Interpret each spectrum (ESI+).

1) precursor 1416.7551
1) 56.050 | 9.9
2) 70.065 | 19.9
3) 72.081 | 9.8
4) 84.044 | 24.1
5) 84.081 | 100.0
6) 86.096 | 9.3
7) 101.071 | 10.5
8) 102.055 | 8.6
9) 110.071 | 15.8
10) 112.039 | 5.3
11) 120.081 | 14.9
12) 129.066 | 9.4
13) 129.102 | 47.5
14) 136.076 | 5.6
Low-mass fragments fit 136.076 C8H10NO+, 129.066 C5H9N2O2+, 112.039 C5H6NO2+, 110.071 C5H8N3+, 102.055 C4H8NO2+, 101.071 C4H9N2O+, 86.096 C5H12N+, 84.081 C5H10N+, 84.044 C4H6NO+, 72.081 C4H10N+, 70.065 C4H8N+, 56.050 C3H6N+. Commonly read as 110.071 (histidine immonium), 84.081 (lysine or pipecolate immonium), 84.044 (glutamate or glutamine fragment), though other structures fit. It comes off at 4.3 min.

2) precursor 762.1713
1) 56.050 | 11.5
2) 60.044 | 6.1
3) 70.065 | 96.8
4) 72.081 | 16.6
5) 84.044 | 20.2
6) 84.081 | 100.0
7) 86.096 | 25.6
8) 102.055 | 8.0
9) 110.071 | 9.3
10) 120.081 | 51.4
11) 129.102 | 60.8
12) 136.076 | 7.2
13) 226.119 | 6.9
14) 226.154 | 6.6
Low-mass fragments fit 136.076 C8H10NO+, 110.071 C5H8N3+, 102.055 C4H8NO2+, 86.096 C5H12N+, 84.081 C5H10N+, 84.044 C4H6NO+, 72.081 C4H10N+, 70.065 C4H8N+, 60.044 C2H6NO+, 56.050 C3H6N+. Commonly read as 86.096 (leucine or isoleucine immonium), 84.081 (lysine or pipecolate immonium), 84.044 (glutamate or glutamine fragment), though other structures fit. It comes off at 4.3 min.

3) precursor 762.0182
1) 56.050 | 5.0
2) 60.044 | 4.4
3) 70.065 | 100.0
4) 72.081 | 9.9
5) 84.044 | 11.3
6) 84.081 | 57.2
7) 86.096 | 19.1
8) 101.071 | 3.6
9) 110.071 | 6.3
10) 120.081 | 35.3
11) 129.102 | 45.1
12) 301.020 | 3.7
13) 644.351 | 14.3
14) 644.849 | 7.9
Low-mass fragments fit 110.071 C5H8N3+, 86.096 C5H12N+, 84.081 C5H10N+, 84.044 C4H6NO+, 72.081 C4H10N+, 70.065 C4H8N+, 56.050 C3H6N+. Commonly read as 86.096 (leucine or isoleucine immonium), 84.081 (lysine or pipecolate immonium), 70.065 (proline immonium), though other structures fit. It comes off at 4.3 min.

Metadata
Source: Mus musculus
MS platform: Q Exactive
This injection: material: liver; extract: 70% methanol
Dataset: BAAT knockout mouse metabolome
Keywords: Mouse, bile acid, BAAT
Repository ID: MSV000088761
